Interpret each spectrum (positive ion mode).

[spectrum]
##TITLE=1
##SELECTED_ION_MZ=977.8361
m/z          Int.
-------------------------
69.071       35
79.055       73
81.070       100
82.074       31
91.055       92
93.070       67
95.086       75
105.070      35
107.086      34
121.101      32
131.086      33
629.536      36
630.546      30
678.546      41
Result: Best ion formula, uncertain: C63H110NO6+. What was isolated is the M+1 isotope of that ion. Observed at 948 s. Collision energy 40.

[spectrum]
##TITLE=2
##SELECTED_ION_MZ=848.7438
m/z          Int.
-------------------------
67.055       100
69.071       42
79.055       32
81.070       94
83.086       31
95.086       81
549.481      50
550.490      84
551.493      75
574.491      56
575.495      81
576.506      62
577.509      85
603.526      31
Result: By mass alone: 95.086 C7H11+, 83.086 C6H11+, 81.070 C6H9+, 79.055 C6H7+, 69.071 C5H9+, 67.055 C5H7+. Formula: undetermined. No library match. The spectrum may be mixed. Observed at 950 s. Collision energy 40.

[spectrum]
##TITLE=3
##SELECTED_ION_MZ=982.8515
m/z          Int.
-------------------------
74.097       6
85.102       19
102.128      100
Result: By mass alone: 102.128 C6H16N+, 85.102 C6H13+, 74.097 C4H12N+. Formula: undetermined. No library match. The spectrum may be mixed. Observed at 954 s. Collision energy 40.

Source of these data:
Organism: Mus musculus
Acquired on: Thermo Q Exactive Plus Orbitrap
Study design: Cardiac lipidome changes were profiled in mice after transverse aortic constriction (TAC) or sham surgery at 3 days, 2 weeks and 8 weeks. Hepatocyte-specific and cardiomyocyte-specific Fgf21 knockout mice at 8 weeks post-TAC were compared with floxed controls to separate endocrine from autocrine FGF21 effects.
Genotype: Fgf21 floxed control (wild type)
Time: 2 weeks post-surgery
Material: heart
Method: positive ion mode, reversed phase C18
Treatment: transverse aortic constriction
Dataset: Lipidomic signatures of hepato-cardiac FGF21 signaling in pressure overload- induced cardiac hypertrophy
